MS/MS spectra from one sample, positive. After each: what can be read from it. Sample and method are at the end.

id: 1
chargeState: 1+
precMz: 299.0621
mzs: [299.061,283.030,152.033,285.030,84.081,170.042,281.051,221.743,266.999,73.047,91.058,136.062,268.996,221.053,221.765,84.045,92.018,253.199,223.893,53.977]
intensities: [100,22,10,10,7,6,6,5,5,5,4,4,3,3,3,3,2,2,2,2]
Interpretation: Likely metal adduct ion. It comes off at 1.2 min.

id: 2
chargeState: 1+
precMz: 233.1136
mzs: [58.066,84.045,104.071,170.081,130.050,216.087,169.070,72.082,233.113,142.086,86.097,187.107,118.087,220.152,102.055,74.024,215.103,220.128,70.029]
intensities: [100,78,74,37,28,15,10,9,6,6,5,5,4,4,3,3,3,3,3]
label: ["C3H8N+ (C6H9NO5 lost)","C4H6NO+ (C5H11NO4 lost)","C4H10NO2+ (C5H7NO3 lost)","C8H12NO3+ (CH5NO2 lost)","C5H8NO3+ (C4H9NO2 lost)","C9H14NO5+ (NH3 lost)",null,"C4H10N+ (C5H7NO5 lost)","C9H17N2O5+ (precursor)","C7H12NO2+ (C2H5NO3 lost)","C5H12N+ (C4H5NO5 lost)","C8H15N2O3+ (CH2O2 lost)","C5H12NO2+ (C4H5NO3 lost)",null,null,null,null,null,null]
Interpretation: [M+H]+ of C9H16N2O5, probably gamma-Glutamyl-2-aminobutyric acid, CCC(NC(=O)CCC(N)C(=O)O)C(=O)O. It comes off at 1.2 min.
Candidates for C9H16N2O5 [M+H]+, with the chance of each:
  gamma-Glutamyl-2-aminobutyric acid, CCC(NC(=O)CCC(N)C(=O)O)C(=O)O 82%
  not listed 18%

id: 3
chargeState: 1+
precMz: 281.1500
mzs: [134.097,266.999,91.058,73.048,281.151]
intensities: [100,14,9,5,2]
label: ["C9H12N+ (C5H9NO4 lost)",null,null,null,"C14H21N2O4+ (precursor)"]
Interpretation: Ion C14H21N2O4+, likely [M+H]+ of C14H20N2O4; structure open. It comes off at 1.3 min.
Candidates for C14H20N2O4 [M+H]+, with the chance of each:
  CNC(Cc1ccccc1)C(=O)NC(C(=O)O)C(C)O 14%
  2-[[4-(dimethylamino)phenyl]methylamino]pentanedioic acid, CN(C)c1ccc(CNC(CCC(=O)O)C(=O)O)cc1 7%
  not listed 79%

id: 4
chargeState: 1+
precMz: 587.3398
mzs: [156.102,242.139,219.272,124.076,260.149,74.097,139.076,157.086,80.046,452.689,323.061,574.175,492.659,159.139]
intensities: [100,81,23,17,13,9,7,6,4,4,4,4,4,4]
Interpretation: Small ions: 157.086 C8H13O3+, 156.102 C8H14NO2+, 74.097 C4H12N+. No formula scored well. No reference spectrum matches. It comes off at 1.3 min.

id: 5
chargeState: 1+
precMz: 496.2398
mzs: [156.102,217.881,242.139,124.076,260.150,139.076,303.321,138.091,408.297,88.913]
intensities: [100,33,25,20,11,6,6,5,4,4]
label: ["C8H14NO2+",null,"C12H20NO4+","C7H10NO+","C12H22NO5+","C8H11O2+",null,"C8H12NO+",null,null]
Interpretation: Tentative composition C21H38NO12+. Class: Organooxygen compounds. It comes off at 1.3 min.

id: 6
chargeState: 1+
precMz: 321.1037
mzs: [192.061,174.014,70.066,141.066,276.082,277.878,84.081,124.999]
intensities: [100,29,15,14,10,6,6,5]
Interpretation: Mass differences fit CH3NO to 276.082, C5H7NO3 to 192.061. Small ions: 84.081 C5H10N+, 70.066 C4H8N+. No formula scored well. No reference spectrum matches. It comes off at 1.3 min.

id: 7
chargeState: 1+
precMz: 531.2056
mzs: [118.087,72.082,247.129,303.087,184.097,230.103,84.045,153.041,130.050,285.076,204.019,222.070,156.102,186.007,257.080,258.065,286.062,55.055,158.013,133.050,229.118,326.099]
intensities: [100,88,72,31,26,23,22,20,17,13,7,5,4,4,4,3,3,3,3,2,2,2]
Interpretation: Small ions: 130.050 C5H8NO3+, 118.087 C5H12NO2+, 84.045 C4H6NO+. Often a marker: 84.045 (glutamate or glutamine fragment); isomers are possible. No formula scored well. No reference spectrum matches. It comes off at 1.4 min.

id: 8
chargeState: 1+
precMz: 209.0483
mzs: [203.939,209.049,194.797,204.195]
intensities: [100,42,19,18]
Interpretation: Likely inorganic or metal-containing ion. This scan alone may not settle the call. It comes off at 1.5 min.

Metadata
Organism: Synechococcus elongatus
Mass spectrometer: Q Exactive HF
Extract: 80% methanol
Treatment: CutA protein flow injection
Genotype: cutA knockout
Data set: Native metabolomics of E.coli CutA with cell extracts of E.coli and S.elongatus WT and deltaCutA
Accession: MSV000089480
